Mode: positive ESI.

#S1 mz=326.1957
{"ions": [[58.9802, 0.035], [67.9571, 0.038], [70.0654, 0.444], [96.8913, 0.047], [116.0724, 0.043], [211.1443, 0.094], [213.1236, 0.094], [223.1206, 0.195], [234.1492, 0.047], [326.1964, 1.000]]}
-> Tentative composition C17H28NO5+. This spectrum alone may not be enough to confirm it. Estimated probability 0.71. RT = 64 s.
Annotated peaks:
70.0654 C4H8N+
223.1206 C12H17NO3+•
234.1492 C14H20NO2+
326.1964 C17H28NO5+ precursor

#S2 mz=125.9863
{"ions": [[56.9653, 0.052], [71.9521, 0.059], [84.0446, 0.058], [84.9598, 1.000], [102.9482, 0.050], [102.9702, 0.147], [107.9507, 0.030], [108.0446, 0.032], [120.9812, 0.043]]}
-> Reads as calcium adduct ion (CaC3H4NO2+). Estimated probability 0.65. RT = 44 s

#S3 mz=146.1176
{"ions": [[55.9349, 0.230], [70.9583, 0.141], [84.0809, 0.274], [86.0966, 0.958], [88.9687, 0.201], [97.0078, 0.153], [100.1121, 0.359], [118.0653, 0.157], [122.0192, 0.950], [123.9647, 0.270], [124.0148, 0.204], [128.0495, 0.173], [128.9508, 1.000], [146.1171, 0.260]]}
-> Composition C7H16NO2+; not identified further. RT = 48 s

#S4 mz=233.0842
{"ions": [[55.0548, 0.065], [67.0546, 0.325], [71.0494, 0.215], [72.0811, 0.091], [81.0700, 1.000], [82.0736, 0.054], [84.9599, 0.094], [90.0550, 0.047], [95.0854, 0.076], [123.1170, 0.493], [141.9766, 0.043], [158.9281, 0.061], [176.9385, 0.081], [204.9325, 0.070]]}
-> Formula candidates: C10H17O4S+ (score 0.71, explains 57%). Top candidate: [M+H]+ of C10H16O4S. If C10H17O4S+: fragment formulas: 123.1170 C9H15+, 95.0854 C7H11+, 81.0700 C6H9+, 71.0494 C4H7O+, 67.0546 C5H7+, 55.0548 C4H7+. RT = 70 s

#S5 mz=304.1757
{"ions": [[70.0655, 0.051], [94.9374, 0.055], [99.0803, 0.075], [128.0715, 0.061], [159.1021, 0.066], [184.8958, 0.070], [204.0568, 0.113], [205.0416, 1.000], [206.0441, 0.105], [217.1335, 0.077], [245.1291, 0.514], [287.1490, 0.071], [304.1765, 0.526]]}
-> Tentative composition C15H22N5O2+. A better scan would help confirm this. RT = 49 s

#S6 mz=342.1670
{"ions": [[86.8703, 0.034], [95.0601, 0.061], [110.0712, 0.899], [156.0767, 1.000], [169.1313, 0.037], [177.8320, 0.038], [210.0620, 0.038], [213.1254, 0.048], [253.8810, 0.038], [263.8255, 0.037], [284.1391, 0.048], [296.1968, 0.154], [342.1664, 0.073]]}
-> Tentative composition C15H24N3O6+. A better scan would help confirm this. Estimated probability 0.68. RT = 66 s.
Annotated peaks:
95.0601 C5H7N2+
110.0712 C5H8N3+
156.0767 C6H10N3O2+
342.1664 C15H24N3O6+ precursor

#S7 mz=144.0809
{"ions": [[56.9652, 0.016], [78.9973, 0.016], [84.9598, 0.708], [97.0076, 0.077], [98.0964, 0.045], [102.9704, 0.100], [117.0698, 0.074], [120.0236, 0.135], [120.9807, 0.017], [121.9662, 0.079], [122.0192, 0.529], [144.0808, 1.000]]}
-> Tentative composition C10H10N+. Another ion of the same compound would help confirm this. Much of the strong signal is not assigned to this ion. RT = 73 s

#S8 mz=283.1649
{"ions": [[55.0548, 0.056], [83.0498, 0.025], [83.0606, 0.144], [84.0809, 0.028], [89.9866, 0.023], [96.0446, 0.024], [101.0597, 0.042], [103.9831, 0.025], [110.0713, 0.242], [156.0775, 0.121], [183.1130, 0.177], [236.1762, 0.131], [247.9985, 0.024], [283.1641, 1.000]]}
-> Tentative composition C14H23N2O4+. A better scan would help confirm this. Estimated probability 0.78. RT = 52 s.
Annotated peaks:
55.0548 C4H7+
83.0498 C5H7O+
83.0606 C4H7N2+
84.0809 C5H10N+
96.0446 C5H6NO+
101.0597 C5H9O2+
183.1130 C9H15N2O2+
283.1641 C14H23N2O4+ precursor

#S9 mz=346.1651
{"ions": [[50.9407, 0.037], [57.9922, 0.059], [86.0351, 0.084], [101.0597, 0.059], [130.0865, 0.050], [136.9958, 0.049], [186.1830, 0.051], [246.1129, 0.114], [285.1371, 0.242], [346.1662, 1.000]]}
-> Tentatively COc1cccc(OC)c1OCCNCC1COc2ccccc2O1 (C19H23NO5, [M+H]+). A better scan would help confirm this. Estimated probability 0.53. RT = 51 s.
Annotated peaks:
57.9922 CNO2+
101.0597 C5H9O2+
130.0865 C6H12NO2+
246.1129 C14H16NO3+
285.1371 C17H19NO3+•
346.1662 C19H24NO5+ precursor
Structure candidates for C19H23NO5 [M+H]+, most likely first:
COc1cccc(OC)c1OCCNCC1COc2ccccc2O1 0.53
something else 0.47

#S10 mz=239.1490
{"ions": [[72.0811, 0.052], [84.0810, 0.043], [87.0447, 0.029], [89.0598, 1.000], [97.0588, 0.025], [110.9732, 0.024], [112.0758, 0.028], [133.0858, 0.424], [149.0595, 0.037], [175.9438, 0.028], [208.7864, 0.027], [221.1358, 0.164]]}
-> Tentatively pentaethylene glycol, OCCOCCOCCOCCOCCO or a related isomer (C10H22O6, [M+H]+). Estimated probability 0.51. RT = 52 s.
Annotated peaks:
89.0598 C4H9O2+
133.0858 C6H13O3+
Structure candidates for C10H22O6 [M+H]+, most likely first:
pentaethylene glycol, OCCOCCOCCOCCOCCO 0.44
something else 0.56

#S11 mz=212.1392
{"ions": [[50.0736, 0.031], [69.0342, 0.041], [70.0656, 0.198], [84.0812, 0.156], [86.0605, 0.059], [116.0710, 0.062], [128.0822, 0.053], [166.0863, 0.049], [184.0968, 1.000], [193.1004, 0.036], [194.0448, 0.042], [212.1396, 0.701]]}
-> Composition C10H18N3O2+; not identified further. A better scan would help confirm this. RT = 66 s

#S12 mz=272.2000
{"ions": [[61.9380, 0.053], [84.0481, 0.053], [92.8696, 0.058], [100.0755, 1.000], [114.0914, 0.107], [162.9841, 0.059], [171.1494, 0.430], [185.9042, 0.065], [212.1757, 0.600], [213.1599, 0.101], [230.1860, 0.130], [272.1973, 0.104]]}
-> Small ions: 114.0914 C6H12NO+, 100.0755 C5H10NO+. RT = 62 s

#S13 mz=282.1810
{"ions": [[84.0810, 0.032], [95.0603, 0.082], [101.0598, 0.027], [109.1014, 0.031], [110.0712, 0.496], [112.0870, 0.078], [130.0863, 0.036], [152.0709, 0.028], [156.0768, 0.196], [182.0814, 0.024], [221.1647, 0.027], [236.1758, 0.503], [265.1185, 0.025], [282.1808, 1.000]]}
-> Likely 3-(1H-imidazol-5-yl)-2-(octanoylamino)propanoic acid, CCCCCCCC(=O)NC(Cc1cnc[nH]1)C(=O)O or a close isomer (C14H23N3O3, [M+H]+). Likely class: Carboxylic acids and derivatives. Estimated probability 0.79. RT = 43 s.
Annotated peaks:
84.0810 C5H10N+
95.0603 C5H7N2+
101.0598 C5H9O2+
109.1014 C8H13+
110.0712 C5H8N3+
112.0870 C5H10N3+
130.0863 C6H12NO2+
152.0709 C8H10NO2+
156.0768 C6H10N3O2+
182.0814 C9H12NO3+
221.1647 C13H21N2O+
236.1758 C13H22N3O+
282.1808 C14H24N3O3+ precursor
Structure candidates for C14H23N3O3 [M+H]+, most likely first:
3-(1H-imidazol-5-yl)-2-(octanoylamino)propanoic acid, CCCCCCCC(=O)NC(Cc1cnc[nH]1)C(=O)O 0.21
something else 0.79

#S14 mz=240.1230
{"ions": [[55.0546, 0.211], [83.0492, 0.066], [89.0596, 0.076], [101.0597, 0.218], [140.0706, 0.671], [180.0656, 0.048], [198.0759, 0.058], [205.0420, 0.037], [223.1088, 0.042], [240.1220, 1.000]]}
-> Tentative composition C12H18NO4+. A better scan would help confirm this. Estimated probability 0.80. RT = 62 s.
Annotated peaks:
55.0546 C4H7+
83.0492 C5H7O+
89.0596 C4H9O2+
101.0597 C5H9O2+
140.0706 C7H10NO2+
180.0656 C9H10NO3+
198.0759 C9H12NO4+
240.1220 C12H18NO4+ precursor

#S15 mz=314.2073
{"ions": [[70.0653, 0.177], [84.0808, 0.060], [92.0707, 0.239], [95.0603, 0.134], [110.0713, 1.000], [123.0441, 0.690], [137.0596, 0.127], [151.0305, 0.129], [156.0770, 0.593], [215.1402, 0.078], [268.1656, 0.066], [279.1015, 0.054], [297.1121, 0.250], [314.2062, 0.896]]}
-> Tentative composition C15H28N3O4+. Estimated probability 0.53. RT = 45 s.
Annotated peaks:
70.0653 C4H8N+
84.0808 C5H10N+
92.0707 C3H10NO2+
95.0603 C5H7N2+
110.0713 C5H8N3+
123.0441 C7H7O2+
137.0596 C8H9O2+
156.0770 C6H10N3O2+
268.1656 C13H22N3O3+
314.2062 C15H28N3O4+ precursor

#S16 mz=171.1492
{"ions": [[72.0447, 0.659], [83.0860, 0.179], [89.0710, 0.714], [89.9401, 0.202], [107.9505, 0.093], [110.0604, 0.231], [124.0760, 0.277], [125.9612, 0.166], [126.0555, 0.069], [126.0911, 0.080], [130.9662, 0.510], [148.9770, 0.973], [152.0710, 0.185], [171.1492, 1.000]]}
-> Tentative composition C9H19N2O+. RT = 42 s

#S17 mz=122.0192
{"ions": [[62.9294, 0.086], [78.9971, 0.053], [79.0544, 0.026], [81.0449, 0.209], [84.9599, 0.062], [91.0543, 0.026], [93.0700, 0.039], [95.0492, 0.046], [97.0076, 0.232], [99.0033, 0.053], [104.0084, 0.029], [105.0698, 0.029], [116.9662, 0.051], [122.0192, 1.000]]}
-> Precursor loses H2O to 104.0084. RT = 49 s

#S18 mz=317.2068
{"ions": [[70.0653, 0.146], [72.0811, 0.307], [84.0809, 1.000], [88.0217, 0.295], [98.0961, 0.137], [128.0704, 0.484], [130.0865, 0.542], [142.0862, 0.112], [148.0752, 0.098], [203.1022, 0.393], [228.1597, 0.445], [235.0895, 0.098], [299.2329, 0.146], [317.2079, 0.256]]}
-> Likely formula C15H28N2O5 ([M+H]+, ion C15H29N2O5+). Likely class: Carboxylic acids and derivatives. Estimated probability 0.84. RT = 68 s.
Annotated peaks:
70.0653 C4H8N+
72.0811 C4H10N+
84.0809 C5H10N+
98.0961 C6H12N+
128.0704 C6H10NO2+
130.0865 C6H12NO2+
142.0862 C7H12NO2+
148.0752 C9H10NO+
203.1022 C8H15N2O4+
228.1597 C12H22NO3+
317.2079 C15H29N2O5+ precursor

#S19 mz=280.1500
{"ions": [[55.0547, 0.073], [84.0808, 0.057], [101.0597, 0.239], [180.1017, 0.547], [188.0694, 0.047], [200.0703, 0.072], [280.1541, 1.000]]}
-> Small ions: 101.0597 C5H9O2+, 84.0808 C5H10N+, 55.0547 C4H7+. RT = 52 s

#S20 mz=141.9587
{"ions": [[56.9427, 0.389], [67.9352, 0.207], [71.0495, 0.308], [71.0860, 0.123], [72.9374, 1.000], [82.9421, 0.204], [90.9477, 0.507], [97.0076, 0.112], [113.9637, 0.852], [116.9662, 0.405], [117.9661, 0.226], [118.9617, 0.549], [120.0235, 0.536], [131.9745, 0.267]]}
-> Reads as iron adduct ion (FeC3H4NO2+). Estimated probability 0.97. RT = 73 s

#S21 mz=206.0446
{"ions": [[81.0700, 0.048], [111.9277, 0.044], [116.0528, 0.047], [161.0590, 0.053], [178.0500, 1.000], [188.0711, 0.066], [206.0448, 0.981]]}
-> Likely xanthurenic acid, O=C(O)c1cc(O)c2cccc(O)c2n1 (C10H7NO4, [M+H]+). Likely class: Quinolines and derivatives. A better scan would help confirm this. Estimated probability 0.70. RT = 68 s.
Annotated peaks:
178.0500 C9H8NO3+
206.0448 C10H8NO4+ precursor
Structure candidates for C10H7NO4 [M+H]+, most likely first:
xanthurenic acid, O=C(O)c1cc(O)c2cccc(O)c2n1 0.70
something else 0.30

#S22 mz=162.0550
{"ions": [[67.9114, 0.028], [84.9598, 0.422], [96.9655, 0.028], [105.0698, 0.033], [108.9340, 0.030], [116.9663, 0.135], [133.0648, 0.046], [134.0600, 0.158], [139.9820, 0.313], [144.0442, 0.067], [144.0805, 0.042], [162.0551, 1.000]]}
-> Tentative composition C9H8NO2+. RT = 58 s

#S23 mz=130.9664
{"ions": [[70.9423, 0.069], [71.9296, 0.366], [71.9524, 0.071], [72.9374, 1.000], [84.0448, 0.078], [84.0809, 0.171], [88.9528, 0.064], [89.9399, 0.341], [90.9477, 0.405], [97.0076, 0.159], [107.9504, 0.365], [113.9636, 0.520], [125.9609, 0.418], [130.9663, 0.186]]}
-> Likely inorganic or metal-containing ion. Estimated probability 0.80. RT = 64 s

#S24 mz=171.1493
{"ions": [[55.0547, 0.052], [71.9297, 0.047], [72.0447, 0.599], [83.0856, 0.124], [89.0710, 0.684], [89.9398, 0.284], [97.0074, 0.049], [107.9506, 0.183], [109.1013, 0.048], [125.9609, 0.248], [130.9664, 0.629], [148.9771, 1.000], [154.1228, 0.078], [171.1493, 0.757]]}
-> Tentative composition C9H19N2O+. Much of the strong signal is not assigned to this ion. RT = 73 s

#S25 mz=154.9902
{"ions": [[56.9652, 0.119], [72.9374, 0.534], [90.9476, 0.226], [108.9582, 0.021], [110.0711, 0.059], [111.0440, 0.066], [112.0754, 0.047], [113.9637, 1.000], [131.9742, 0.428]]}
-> Likely inorganic or metal-containing ion. Estimated probability 0.80. RT = 43 s

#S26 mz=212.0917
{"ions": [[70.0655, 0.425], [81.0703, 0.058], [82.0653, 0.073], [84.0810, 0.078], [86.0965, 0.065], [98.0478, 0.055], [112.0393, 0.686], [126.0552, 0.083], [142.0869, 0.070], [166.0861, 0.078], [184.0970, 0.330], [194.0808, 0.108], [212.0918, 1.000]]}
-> Composition C10H14NO4+; not identified further. A better scan would help confirm this. Estimated probability 0.97. RT = 52 s.
Annotated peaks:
70.0655 C4H8N+
81.0703 C6H9+
82.0653 C5H8N+
84.0810 C5H10N+
112.0393 C5H6NO2+
126.0552 C6H8NO2+
142.0869 C7H12NO2+
166.0861 C9H12NO2+
184.0970 C9H14NO3+
194.0808 C10H12NO3+
212.0918 C10H14NO4+ precursor

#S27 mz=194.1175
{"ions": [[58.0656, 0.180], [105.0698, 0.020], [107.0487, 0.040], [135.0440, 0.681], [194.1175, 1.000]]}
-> Likely formula C11H16NO2 ([M]+, ion C11H16NO2+). Estimated probability 0.88. RT = 69 s.
Annotated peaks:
58.0656 C3H8N+
107.0487 C7H7O+
135.0440 C8H7O2+
194.1175 C11H16NO2+ precursor
Structure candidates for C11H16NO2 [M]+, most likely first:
(4-carboxyphenyl)methyl-trimethylazanium, C[N+](C)(C)Cc1ccc(C(=O)O)cc1 0.50
(3-carboxyphenyl)methyl-trimethylazanium, C[N+](C)(C)Cc1cccc(C(=O)O)c1 0.06
something else 0.44

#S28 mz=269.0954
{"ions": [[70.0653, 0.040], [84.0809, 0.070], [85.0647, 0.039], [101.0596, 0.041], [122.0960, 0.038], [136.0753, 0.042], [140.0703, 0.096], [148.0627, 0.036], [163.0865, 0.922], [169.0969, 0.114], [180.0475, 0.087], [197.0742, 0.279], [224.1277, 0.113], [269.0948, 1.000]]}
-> Formula candidates: C12H17N2O3S+ (score 0.74, explains 84%). Top candidate: [M+H]+ of C12H16N2O3S. If C12H17N2O3S+: fragment formulas: 197.0742 C9H13N2OS+, 180.0475 C9H10NOS+, 169.0969 C8H13N2O2+, 163.0865 C9H11N2O+, 140.0703 C7H10NO2+, 136.0753 C8H10NO+, 122.0960 C8H12N+, 101.0596 C5H9O2+, 85.0647 C5H9O+, 84.0809 C5H10N+, 70.0653 C4H8N+. RT = 43 s

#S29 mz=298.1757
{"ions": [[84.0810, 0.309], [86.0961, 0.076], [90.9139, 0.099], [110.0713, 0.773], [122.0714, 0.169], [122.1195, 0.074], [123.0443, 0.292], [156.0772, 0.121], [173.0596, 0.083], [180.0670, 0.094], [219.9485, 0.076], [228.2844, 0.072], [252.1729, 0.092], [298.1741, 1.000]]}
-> Small ions: 123.0443 C7H7O2+, 122.0714 C6H8N3+, 110.0713 C5H8N3+, 86.0961 C5H12N+, 84.0810 C5H10N+. RT = 53 s

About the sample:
Source: Mus musculus
Mass spectrometer: Q Exactive
Time: surgery
Material: stool
Strain: C57BL/6N
Latitude and longitude as deposited: 42.06 N, 87.67 W
Sleep: ad libitum
Method: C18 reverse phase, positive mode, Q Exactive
Extract: methanol-water (1:1)
Treatment: BBS (control)
Data set: ONR Primary - Stool
